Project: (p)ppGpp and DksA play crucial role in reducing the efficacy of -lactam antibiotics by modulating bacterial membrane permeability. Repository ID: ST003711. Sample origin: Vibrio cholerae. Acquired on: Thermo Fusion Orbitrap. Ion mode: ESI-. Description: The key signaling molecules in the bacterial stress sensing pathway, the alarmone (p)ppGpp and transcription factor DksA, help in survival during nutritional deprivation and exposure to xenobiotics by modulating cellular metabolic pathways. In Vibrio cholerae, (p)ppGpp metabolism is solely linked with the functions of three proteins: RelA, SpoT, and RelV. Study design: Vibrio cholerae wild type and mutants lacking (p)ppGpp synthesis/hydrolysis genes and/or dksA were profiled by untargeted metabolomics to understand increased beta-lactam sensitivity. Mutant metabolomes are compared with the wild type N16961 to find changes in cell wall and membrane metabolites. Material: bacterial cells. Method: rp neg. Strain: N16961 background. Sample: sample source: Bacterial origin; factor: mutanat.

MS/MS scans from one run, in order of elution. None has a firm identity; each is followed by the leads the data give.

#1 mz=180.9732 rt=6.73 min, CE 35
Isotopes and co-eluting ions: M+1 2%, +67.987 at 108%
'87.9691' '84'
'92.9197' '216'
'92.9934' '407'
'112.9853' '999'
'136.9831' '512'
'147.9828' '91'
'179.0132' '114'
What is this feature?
Likely inorganic or metal-containing ion.

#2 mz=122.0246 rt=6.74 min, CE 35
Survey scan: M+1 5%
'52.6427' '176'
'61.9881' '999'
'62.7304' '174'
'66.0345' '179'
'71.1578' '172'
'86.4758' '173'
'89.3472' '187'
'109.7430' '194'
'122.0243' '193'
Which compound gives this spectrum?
Tentative composition C6H4NO2-. A better scan would help confirm this. Some main peaks are unassigned, so the spectrum may be mixed.

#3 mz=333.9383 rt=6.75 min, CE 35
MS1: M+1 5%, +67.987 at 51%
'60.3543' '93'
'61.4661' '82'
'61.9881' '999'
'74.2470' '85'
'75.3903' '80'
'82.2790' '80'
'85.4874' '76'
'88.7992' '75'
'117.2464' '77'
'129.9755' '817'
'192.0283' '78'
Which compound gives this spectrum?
Reads as salt cluster ion (C4NO7F6Na2-). A better scan would help confirm this.

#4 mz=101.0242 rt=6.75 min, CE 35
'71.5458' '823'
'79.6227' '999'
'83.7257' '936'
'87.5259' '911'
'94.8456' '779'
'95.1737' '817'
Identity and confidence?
The ion is C4H5O3-. May be an in-source fragment. Some main peaks are unassigned, so the spectrum may be mixed. The spectrum may be mixed.

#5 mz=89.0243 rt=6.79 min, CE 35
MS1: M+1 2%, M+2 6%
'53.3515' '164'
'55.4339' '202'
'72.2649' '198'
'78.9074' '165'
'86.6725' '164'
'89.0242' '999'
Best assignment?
The ion is C3H5O3-. A better scan would help confirm this.

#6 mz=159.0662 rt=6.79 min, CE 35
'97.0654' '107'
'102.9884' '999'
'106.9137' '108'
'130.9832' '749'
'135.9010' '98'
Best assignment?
Tentative composition C7H11O4-. This spectrum alone may not be enough to confirm it. Some main peaks are unassigned, so the spectrum may be mixed. The spectrum may be mixed.

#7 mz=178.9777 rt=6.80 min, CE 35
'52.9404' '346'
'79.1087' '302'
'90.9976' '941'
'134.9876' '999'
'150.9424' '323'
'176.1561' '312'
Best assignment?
Likely inorganic or metal-containing ion. A better scan would help confirm this.

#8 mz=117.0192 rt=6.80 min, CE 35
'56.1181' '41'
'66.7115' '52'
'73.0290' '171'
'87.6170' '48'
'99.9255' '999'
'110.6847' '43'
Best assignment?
The ion is C4H5O4-. Some main peaks are unassigned, so the spectrum may be mixed. The spectrum may be mixed.

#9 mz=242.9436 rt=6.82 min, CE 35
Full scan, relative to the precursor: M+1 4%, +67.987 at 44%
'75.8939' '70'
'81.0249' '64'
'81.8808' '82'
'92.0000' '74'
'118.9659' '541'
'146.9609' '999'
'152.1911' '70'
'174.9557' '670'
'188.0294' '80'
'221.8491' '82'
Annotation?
Likely inorganic or metal-containing ion. A better scan would help confirm this.

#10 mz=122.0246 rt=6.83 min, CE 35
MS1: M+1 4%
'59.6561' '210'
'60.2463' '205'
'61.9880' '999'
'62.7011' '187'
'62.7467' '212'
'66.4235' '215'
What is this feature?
Tentative composition C6H4NO2-. A better scan would help confirm this. Some main peaks are unassigned, so the spectrum may be mixed.

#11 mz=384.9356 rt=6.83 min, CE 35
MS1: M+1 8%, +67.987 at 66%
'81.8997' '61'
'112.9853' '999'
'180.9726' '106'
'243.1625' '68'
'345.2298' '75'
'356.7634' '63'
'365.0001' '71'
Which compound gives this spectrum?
Likely inorganic or metal-containing ion.

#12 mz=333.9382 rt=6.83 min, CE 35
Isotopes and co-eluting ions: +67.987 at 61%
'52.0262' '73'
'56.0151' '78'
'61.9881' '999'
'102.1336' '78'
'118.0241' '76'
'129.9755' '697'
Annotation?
Reads as salt cluster ion (C4NO7F6Na2-). A better scan would help confirm this.

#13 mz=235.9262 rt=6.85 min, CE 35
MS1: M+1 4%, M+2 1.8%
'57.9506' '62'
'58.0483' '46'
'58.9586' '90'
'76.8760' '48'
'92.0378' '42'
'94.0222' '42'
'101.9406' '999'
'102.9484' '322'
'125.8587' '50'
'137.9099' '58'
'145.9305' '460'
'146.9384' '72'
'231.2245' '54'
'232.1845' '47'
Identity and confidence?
Likely inorganic or metal-containing ion.

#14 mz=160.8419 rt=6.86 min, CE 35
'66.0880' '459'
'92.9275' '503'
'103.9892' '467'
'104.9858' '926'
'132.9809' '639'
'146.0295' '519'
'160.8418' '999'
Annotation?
Likely inorganic or metal-containing ion.

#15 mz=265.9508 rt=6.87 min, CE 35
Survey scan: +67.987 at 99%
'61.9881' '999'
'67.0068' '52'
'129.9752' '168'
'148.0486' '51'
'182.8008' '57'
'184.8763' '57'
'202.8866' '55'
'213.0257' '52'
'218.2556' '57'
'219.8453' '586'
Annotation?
Reads as salt cluster ion (C3H3NO9Na3-).
